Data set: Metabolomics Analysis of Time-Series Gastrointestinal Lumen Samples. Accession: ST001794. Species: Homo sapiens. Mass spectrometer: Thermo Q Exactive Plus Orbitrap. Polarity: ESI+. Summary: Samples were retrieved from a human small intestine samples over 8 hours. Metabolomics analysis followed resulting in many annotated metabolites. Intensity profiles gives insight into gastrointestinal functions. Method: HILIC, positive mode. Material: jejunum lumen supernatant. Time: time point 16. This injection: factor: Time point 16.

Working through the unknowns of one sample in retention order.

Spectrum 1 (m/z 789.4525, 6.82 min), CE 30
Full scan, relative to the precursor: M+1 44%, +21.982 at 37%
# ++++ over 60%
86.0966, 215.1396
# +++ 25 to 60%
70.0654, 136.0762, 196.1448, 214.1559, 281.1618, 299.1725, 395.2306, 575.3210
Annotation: C38H61N8O10+; most likely C38H60N8O10 as [M+H]+. No structure assigned. (p = 0.78).
Assigned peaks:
- 575.3210 = C28H43N6O7+
- 281.1618 = C13H21N4O3+
- 215.1396 = C10H19N2O3+
- 214.1559 = C10H20N3O2+
- 196.1448 = C10H18N3O+
- 136.0762 = C8H10NO+
- 86.0966 = C5H12N+
- 70.0654 = C4H8N+

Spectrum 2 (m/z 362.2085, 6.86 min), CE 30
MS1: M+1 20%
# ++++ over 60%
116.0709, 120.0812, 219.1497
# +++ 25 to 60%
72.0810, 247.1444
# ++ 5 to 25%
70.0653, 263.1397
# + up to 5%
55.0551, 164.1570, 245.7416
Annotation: [M+H]+ of C19H27N3O4; a weak lead is Phe-Val-Pro, CC(C)C(NC(=O)C(N)Cc1ccccc1)C(=O)N1CCCC1C(=O)O or something close to it. Class: Carboxylic acids and derivatives. (p = 0.51).
Assigned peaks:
- 263.1397 = C14H19N2O3+
- 247.1444 = C14H19N2O2+
- 219.1497 = C13H19N2O+
- 120.0812 = C8H10N+
- 116.0709 = C5H10NO2+
- 72.0810 = C4H10N+
- 70.0653 = C4H8N+
Ranked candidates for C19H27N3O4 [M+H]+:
- 9% Phe-Val-Pro, CC(C)C(NC(=O)C(N)Cc1ccccc1)C(=O)N1CCCC1C(=O)O
- 7% Val-Phe-Pro, CC(C)C(N)C(=O)NC(Cc1ccccc1)C(=O)N1CCCC1C(=O)O
- 84% something else

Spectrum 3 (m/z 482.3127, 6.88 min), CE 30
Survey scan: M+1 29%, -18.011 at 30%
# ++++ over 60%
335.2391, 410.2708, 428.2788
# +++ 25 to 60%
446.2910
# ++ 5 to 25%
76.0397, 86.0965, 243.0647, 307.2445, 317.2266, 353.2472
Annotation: C26H44NO7+; most likely C26H43NO7 as [M+H]+. No structure assigned. Class: Steroids and steroid derivatives. (p = 0.87).
Assigned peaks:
- 446.2910 = C26H40NO5+
- 428.2788 = C23H40O7+•
- 410.2708 = C26H36NO3+
- 317.2266 = C24H29+
- 86.0965 = C5H12N+
- 76.0397 = C2H6NO2+

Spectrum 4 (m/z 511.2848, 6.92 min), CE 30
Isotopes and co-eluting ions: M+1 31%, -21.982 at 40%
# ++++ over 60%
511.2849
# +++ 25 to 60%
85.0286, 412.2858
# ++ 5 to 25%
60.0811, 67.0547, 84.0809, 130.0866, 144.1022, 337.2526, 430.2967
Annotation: Fragments with one fitting formula: 144.1022 C7H14NO2+, 130.0866 C6H12NO2+, 85.0286 C4H5O2+, 84.0809 C5H10N+, 67.0547 C5H7+, 60.0811 C3H10N+. Commonly read as 85.0286 (the acylcarnitine marker), though other structures fit.

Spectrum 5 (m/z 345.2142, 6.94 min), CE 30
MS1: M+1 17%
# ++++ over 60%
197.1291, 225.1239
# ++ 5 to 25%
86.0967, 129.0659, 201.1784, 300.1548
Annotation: C15H29N4O5+; most likely C15H25N3O5 as [M+NH4]+. No structure assigned. (p = 0.70).
Assigned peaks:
- 225.1239 = C11H17N2O3+
- 197.1291 = C10H17N2O2+
- 129.0659 = C5H9N2O2+
- 86.0967 = C5H12N+
Ranked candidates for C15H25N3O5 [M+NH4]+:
- 6% CCOC(=O)CNC(=O)C(CC(C)C)NC(=O)C1CCC(=O)N1
- 5% CCOC(=O)CNC(=O)C(NC(=O)C1CCC(=O)N1)C(C)CC (in silico)
- 89% something else

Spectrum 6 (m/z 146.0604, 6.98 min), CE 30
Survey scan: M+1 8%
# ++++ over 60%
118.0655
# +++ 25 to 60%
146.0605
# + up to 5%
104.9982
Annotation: The ion is C9H8NO+. A better scan would help confirm this. (p = 0.98).
Assigned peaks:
- 146.0605 = precursor
- 118.0655 = C8H8N+

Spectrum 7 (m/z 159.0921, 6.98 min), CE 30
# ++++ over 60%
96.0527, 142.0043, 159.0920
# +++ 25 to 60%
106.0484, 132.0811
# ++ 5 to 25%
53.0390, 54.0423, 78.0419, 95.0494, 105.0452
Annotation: The ion is C10H11N2+. Possibly formed in the source. Some main peaks are unassigned, so the spectrum may be mixed. The spectrum may be mixed.

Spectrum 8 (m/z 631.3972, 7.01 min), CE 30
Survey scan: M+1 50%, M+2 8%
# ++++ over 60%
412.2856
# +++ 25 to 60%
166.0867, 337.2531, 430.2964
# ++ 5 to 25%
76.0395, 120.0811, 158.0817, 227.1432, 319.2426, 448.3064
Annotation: Ion formula probably C35H55N2O8+. Class: Steroids and steroid derivatives. (p = 0.76).
Assigned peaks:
- 448.3064 = C26H42NO5+
- 430.2964 = C26H40NO4+
- 412.2856 = C26H38NO3+
- 337.2531 = C24H33O+
- 319.2426 = C24H31+
- 227.1432 = C16H19O+
- 166.0867 = C9H12NO2+
- 158.0817 = C7H12NO3+
- 120.0811 = C8H10N+
- 76.0395 = C2H6NO2+

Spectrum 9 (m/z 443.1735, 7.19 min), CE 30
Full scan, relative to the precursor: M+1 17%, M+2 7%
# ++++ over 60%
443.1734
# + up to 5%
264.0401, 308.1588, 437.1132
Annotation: C17H32KN4O5S+; most likely C17H32N4O5S as [M+K]+. No structure assigned. Class: Polypeptides. This ion alone may not settle the call. (p = 0.93).
Assigned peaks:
- 443.1734 = precursor
- 264.0401 = C11H13KO5+•

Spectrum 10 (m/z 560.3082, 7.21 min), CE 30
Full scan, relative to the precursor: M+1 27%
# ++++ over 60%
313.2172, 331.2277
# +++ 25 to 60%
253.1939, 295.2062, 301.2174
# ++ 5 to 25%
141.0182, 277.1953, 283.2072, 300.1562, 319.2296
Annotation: C27H46NO11+; most likely C27H42O11 as [M+NH4]+. No structure assigned. (p = 0.93).
Assigned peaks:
- 331.2277 = C21H31O3+
- 301.2174 = C20H29O2+
- 295.2062 = C21H27O+
- 283.2072 = C20H27O+
- 277.1953 = C21H25+
- 141.0182 = C6H5O4+
Ranked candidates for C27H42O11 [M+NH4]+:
- 15% CC12CCC(OC3OC(C(=O)O)C(O)C(O)C3O)CC1CCC1C2C(O)CC2(C)C1CCC2(O)C(=O)CO
- 9% CC12CCC(O)CC1CCC1C2C(O)CC2(C)C1CCC2(O)C(=O)COC1OC(C(=O)O)C(O)C(O)C1O
- 5% CC12CC(=O)C(OC3OC(C(=O)O)C(O)C(O)C3O)CC1CCC1C2C(O)CC2(C)C1CCC2(O)CCO
- 71% something else

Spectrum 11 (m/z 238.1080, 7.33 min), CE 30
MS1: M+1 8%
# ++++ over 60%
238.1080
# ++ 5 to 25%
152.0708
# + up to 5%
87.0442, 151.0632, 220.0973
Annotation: C12H16NO4+; most likely C12H15NO4 as [M+H]+. No structure assigned. (p = 0.80).
Assigned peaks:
- 238.1080 = precursor
- 220.0973 = C12H14NO3+
- 152.0708 = C8H10NO2+
- 151.0632 = C8H9NO2+•
- 87.0442 = C4H7O2+
Ranked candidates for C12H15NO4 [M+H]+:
- 12% 4-[1,3-benzodioxol-5-yl(methyl)amino]butanoic acid, CN(CCCC(=O)O)c1ccc2c(c1)OCO2
- 6% 4-(2,3-dihydro-1,4-benzodioxin-6-ylamino)butanoic acid, O=C(O)CCCNc1ccc2c(c1)OCCO2
- 82% something else

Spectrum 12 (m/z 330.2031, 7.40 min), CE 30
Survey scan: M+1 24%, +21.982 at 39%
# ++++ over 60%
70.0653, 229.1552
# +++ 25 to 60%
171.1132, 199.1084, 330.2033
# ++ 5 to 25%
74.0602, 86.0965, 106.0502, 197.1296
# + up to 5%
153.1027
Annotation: C15H28N3O5+; most likely C15H27N3O5 as [M+H]+. No structure assigned. Class: Carboxylic acids and derivatives. (p = 0.98).
Assigned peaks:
- 330.2033 = precursor
- 229.1552 = C11H21N2O3+
- 199.1084 = C9H15N2O3+
- 197.1296 = C10H17N2O2+
- 171.1132 = C8H15N2O2+
- 153.1027 = C8H13N2O+
- 106.0502 = C3H8NO3+
- 86.0965 = C5H12N+
- 74.0602 = C3H8NO+
- 70.0653 = C4H8N+
Ranked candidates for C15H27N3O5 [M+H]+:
- 27% Thr-Pro-Ile, CCC(C)C(NC(=O)C1CCCN1C(=O)C(N)C(C)O)C(=O)O
- 15% Thr-Pro-Leu, CC(C)CC(NC(=O)C1CCCN1C(=O)C(N)C(C)O)C(=O)O
- 58% something else

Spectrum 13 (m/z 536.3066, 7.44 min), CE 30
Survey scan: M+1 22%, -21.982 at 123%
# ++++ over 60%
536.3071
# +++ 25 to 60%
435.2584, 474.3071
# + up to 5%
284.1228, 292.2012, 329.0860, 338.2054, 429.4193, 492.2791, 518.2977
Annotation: Ion formula probably C24H43N5NaO7+. (p = 0.71).
Assigned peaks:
- 536.3071 = precursor
- 518.2977 = C24H41N5NaO6+
- 492.2791 = C22H39N5NaO6+
- 474.3071 = C23H41N5NaO4+
- 435.2584 = C20H36N4NaO5+
- 338.2054 = C15H29N3NaO4+
- 292.2012 = C14H27N3NaO2+
- 284.1228 = C10H19N3NaO5+

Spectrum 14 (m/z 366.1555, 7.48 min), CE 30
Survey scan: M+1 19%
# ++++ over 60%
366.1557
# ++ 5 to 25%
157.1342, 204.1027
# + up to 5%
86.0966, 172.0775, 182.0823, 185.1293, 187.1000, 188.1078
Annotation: Ion formula probably C18H24NO7+. (p = 0.72).
Assigned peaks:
- 366.1557 = precursor
- 204.1027 = C12H14NO2+
- 188.1078 = C12H14NO+
- 182.0823 = C9H12NO3+
- 86.0966 = C5H12N+

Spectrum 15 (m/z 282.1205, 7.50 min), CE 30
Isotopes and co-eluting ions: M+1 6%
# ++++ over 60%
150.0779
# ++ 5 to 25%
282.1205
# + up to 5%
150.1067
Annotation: Ion formula probably C11H16N5O4+. (p = 0.73).
Assigned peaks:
- 282.1205 = precursor
- 150.0779 = C6H8N5+

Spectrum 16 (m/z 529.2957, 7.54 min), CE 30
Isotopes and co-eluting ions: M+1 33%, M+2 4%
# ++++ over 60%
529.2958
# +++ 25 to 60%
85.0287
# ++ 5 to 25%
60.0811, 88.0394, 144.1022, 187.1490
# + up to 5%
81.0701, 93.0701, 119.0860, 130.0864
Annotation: Ranked ion formulas (unconfirmed): C26H45N2O7S+, score 0.82. Assuming C26H45N2O7S+: fragments: 187.1490 C14H19+, 144.1022 C7H14NO2+, 130.0864 C6H12NO2+, 119.0860 C9H11+, 93.0701 C7H9+, 88.0394 C3H6NO2+, 85.0287 C4H5O2+, 81.0701 C6H9+, 60.0811 C3H10N+.

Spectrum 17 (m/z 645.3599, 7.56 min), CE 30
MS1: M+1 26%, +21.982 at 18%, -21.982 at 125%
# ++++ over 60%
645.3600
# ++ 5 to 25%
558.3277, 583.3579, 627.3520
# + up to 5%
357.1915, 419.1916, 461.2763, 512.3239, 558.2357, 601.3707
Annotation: C30H50N6NaO8+; most likely C30H50N6O8 as [M+Na]+. No structure assigned. This ion alone may not settle the call. (p = 0.89).
Assigned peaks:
- 645.3600 = precursor
- 601.3707 = C29H50N6NaO6+
- 583.3579 = C29H48N6NaO5+
- 558.3277 = C27H45N5NaO6+
- 461.2763 = C24H37N4O5+
- 419.1916 = C18H28N4NaO6+

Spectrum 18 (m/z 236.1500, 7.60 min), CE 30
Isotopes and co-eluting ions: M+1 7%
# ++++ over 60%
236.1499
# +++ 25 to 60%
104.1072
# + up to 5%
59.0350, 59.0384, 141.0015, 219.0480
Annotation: Ion formula probably C10H22NO5+. (p = 0.64).
Assigned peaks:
- 236.1499 = precursor
- 104.1072 = C5H14NO+
Ranked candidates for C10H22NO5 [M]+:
- 9% C[N+](C)(C)CCOC1OC(CO)C(O)C1O (in silico)
- 6% C[N+](C)(C)CCOC1OCC(O)C(O)C1O (in silico)
- 85% something else

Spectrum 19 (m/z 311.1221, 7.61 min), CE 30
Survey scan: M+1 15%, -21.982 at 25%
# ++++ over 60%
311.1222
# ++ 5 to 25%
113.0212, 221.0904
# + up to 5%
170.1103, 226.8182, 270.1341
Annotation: Ion formula probably C12H20N2NaO6+. (p = 0.81).
Assigned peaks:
- 311.1222 = precursor
- 221.0904 = C9H14N2NaO3+
- 113.0212 = C3H6NaO3+

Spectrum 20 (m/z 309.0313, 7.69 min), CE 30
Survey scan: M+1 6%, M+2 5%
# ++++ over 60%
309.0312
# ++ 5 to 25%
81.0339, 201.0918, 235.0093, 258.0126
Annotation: The ion is C11H14KN2O4S+. This ion alone may not settle the call.

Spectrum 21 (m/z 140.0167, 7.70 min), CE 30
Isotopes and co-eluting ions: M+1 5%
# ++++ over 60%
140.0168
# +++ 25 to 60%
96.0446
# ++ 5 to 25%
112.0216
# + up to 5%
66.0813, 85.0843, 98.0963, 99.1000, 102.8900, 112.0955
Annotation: Ion formula probably C6H6NOS+. (p = 0.86).
Assigned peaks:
- 140.0168 = precursor
- 112.0216 = C5H6NS+
- 96.0446 = C5H6NO+
Ranked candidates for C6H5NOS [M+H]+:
- 16% O-pyridin-2-yl methanethioate, S=COc1ccccn1
- 6% O-pyridin-3-yl methanethioate, S=COc1cccnc1
- 3% O-pyridin-4-yl methanethioate, S=COc1ccncc1
- 75% something else

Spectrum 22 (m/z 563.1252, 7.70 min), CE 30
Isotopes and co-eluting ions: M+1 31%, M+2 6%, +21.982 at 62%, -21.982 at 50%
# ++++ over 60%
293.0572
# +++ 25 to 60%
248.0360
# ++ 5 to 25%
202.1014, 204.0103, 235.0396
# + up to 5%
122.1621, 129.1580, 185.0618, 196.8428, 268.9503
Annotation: [2M+Na]+ of C11H14N2O4S; best candidate, uncertain: 3-(Cystein-S-yl)paracetamol, CC(=O)Nc1ccc(O)c(SCC(N)C(=O)O)c1. Class: Carboxylic acids and derivatives. This ion alone may not settle the call. (p = 0.69).
Assigned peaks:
- 248.0360 = C10H11NNaO3S+
- 202.1014 = C8H16N3OS+

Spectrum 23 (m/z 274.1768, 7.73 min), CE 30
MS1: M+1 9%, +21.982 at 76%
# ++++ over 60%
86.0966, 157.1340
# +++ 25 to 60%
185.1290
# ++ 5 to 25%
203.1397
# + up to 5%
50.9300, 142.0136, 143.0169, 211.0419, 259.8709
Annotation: C12H24N3O4+; most likely C12H23N3O4 as [M+H]+. No structure assigned. Class: Polypeptides. (p = 0.99).
Assigned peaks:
- 203.1397 = C9H19N2O3+
- 185.1290 = C9H17N2O2+
- 157.1340 = C8H17N2O+
- 86.0966 = C5H12N+
Ranked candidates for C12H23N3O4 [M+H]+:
- 13% Ile-Ala-Ala, CCC(C)C(N)C(=O)NC(C)C(=O)NC(C)C(=O)O
- 7% Leu-Ala-Ala, CC(C)CC(N)C(=O)NC(C)C(=O)NC(C)C(=O)O
- 5% Ala-Ile-Ala, CCC(C)C(NC(=O)C(C)N)C(=O)NC(C)C(=O)O
- 3% Ala-Leu-Ala, CC(C)CC(NC(=O)C(C)N)C(=O)NC(C)C(=O)O
- 72% something else

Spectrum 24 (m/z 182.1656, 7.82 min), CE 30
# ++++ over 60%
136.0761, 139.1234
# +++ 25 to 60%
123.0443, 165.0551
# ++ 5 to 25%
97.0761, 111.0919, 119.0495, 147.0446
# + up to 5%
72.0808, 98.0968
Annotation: The ion is C10H20N3+. A better scan would help confirm this. Some main peaks are unassigned, so the spectrum may be mixed. The spectrum may be mixed.

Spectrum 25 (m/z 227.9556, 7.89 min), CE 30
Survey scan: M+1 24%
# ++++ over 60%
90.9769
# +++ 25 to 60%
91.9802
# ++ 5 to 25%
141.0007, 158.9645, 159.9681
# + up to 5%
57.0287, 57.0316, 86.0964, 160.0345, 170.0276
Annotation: Reads as inorganic or metal-containing ion. (p = 0.80)

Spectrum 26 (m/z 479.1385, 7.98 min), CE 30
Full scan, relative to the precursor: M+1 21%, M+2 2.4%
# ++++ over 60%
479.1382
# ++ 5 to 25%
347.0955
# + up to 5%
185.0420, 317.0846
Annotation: C17H28NaO14+; most likely C17H28O14 as [M+Na]+. No structure assigned. (p = 0.89).
Assigned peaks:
- 479.1382 = precursor
- 347.0955 = C12H20NaO10+
- 317.0846 = C11H18NaO9+
- 185.0420 = C6H10NaO5+

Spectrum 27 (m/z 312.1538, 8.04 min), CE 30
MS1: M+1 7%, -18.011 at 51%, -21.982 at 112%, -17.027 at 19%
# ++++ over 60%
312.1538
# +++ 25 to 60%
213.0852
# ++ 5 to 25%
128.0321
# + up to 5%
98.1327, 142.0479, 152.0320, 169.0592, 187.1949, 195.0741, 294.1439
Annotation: Ion formula probably C12H23N3NaO5+. (p = 0.73).
Assigned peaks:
- 312.1538 = precursor
- 294.1439 = C12H21N3NaO4+
- 213.0852 = C7H14N2NaO4+
- 195.0741 = C7H12N2NaO3+
- 169.0592 = C5H10N2NaO3+
- 152.0320 = C5H7NNaO3+
- 142.0479 = C4H9NNaO3+
- 128.0321 = C3H7NNaO3+
Ranked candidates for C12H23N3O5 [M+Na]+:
- 17% Leu-Gly-Thr, CC(C)CC(N)C(=O)NCC(=O)NC(C(=O)O)C(C)O
- 8% Ile-Ala-Ser, CCC(C)C(N)C(=O)NC(C)C(=O)NC(CO)C(=O)O
- 7% Ala-Val-Thr, CC(N)C(=O)NC(C(=O)NC(C(=O)O)C(C)O)C(C)C
- 4% Ser-Leu-Ala, CC(C)CC(NC(=O)C(N)CO)C(=O)NC(C)C(=O)O
- 64% something else

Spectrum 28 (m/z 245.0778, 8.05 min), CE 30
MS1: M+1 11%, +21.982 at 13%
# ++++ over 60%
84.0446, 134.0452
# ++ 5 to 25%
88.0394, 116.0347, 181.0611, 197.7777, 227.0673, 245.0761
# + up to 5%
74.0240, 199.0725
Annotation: [M+H]+ of C9H12N2O6; a weak lead is PyroGlu-Asp, O=C(O)CC(NC(=O)C1CCC(=O)N1)C(=O)O or something close to it. (p = 0.66).
Assigned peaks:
- 245.0761 = precursor
- 227.0673 = C9H11N2O5+
- 181.0611 = C8H9N2O3+
- 134.0452 = C4H8NO4+
- 116.0347 = C4H6NO3+
- 88.0394 = C3H6NO2+
- 84.0446 = C4H6NO+
- 74.0240 = C2H4NO2+
Ranked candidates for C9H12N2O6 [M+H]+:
- 66% PyroGlu-Asp, O=C(O)CC(NC(=O)C1CCC(=O)N1)C(=O)O
- 34% something else

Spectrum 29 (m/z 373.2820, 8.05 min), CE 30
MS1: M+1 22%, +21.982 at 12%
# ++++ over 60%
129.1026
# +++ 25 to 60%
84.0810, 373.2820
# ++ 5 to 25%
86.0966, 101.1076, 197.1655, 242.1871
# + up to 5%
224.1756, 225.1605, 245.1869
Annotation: [M+H]+ of C18H36N4O4; a weak lead is Leu-Lys-Leu, CC(C)CC(N)C(=O)NC(CCCCN)C(=O)NC(CC(C)C)C(=O)O or something close to it. Class: Polypeptides. (p = 0.52).
Assigned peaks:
- 373.2820 = precursor
- 245.1869 = C12H25N2O3+
- 242.1871 = C12H24N3O2+
- 224.1756 = C12H22N3O+
- 197.1655 = C11H21N2O+
- 129.1026 = C6H13N2O+
- 101.1076 = C5H13N2+
- 86.0966 = C5H12N+
- 84.0810 = C5H10N+

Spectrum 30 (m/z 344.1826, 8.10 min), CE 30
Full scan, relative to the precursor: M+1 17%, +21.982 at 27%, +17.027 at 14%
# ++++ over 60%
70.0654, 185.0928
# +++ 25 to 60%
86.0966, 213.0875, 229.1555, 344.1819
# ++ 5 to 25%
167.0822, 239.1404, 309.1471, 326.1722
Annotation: [M+H]+ of C15H25N3O6; a weak lead is Asp-Pro-Ile, CCC(C)C(NC(=O)C1CCCN1C(=O)C(N)CC(=O)O)C(=O)O or something close to it. Class: Carboxylic acids and derivatives. (p = 0.52).
Assigned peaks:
- 344.1819 = precursor
- 326.1722 = C15H24N3O5+
- 239.1404 = C12H19N2O3+
- 229.1555 = C11H21N2O3+
- 213.0875 = C9H13N2O4+
- 185.0928 = C8H13N2O3+
- 167.0822 = C8H11N2O2+
- 86.0966 = C5H12N+
- 70.0654 = C4H8N+
Ranked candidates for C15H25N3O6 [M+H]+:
- 24% Asp-Pro-Ile, CCC(C)C(NC(=O)C1CCCN1C(=O)C(N)CC(=O)O)C(=O)O
- 16% Asp-Pro-Leu, CC(C)CC(NC(=O)C1CCCN1C(=O)C(N)CC(=O)O)C(=O)O
- 60% something else

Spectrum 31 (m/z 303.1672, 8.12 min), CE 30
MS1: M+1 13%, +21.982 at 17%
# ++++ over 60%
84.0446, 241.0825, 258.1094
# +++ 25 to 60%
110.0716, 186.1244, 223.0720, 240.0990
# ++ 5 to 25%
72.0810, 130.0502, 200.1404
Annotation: Ion formula probably C12H23N4O5+. (p = 0.59).
Assigned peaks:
- 258.1094 = C10H16N3O5+
- 240.0990 = C10H14N3O4+
- 200.1404 = C9H18N3O2+
- 186.1244 = C8H16N3O2+
- 130.0502 = C5H8NO3+
- 110.0716 = C5H8N3+
- 84.0446 = C4H6NO+
- 72.0810 = C4H10N+

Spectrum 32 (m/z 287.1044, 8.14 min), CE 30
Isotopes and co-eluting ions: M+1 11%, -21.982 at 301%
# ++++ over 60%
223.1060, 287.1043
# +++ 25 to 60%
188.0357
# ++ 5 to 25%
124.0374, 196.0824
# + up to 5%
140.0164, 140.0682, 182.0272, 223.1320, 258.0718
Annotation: C10H20N2NaO4S+; most likely C10H20N2O4S as [M+Na]+. No structure assigned. Class: Carboxylic acids and derivatives. (p = 0.85).
Assigned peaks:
- 287.1043 = precursor
- 223.1060 = C9H16N2NaO3+
- 188.0357 = C5H11NNaO3S+
- 124.0374 = C4H7NNaO2+
Ranked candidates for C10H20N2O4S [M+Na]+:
- 28% CC(C)C(N)C(=O)NC(CC[S+](C)[O-])C(=O)O
- 7% CC(C)C(NC(=O)C(N)CCS(C)=O)C(=O)O (in silico)
- 65% something else

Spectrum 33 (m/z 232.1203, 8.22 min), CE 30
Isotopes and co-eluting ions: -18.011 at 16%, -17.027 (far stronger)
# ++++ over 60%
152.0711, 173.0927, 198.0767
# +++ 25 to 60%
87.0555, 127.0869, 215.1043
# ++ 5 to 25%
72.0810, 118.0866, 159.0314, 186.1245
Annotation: Fragments with one fitting formula: 127.0869 C6H11N2O+, 118.0866 C5H12NO2+, 87.0555 C3H7N2O+, 72.0810 C4H10N+.

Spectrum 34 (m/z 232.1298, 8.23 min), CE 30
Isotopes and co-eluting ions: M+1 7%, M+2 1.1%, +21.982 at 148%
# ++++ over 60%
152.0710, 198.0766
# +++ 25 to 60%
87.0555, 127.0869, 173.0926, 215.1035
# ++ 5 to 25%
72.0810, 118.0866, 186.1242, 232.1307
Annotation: C9H18N3O4+; most likely C9H17N3O4 as [M+H]+. No structure assigned. Class: Carboxylic acids and derivatives. (p = 0.98).
Assigned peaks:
- 232.1307 = precursor
- 215.1035 = C9H15N2O4+
- 186.1242 = C8H16N3O2+
- 173.0926 = C7H13N2O3+
- 152.0710 = C8H10NO2+
- 127.0869 = C6H11N2O+
- 118.0866 = C5H12NO2+
- 87.0555 = C3H7N2O+
- 72.0810 = C4H10N+
Ranked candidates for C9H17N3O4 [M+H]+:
- 32% Asn-Val, CC(C)C(NC(=O)C(N)CC(N)=O)C(=O)O
- 68% something else
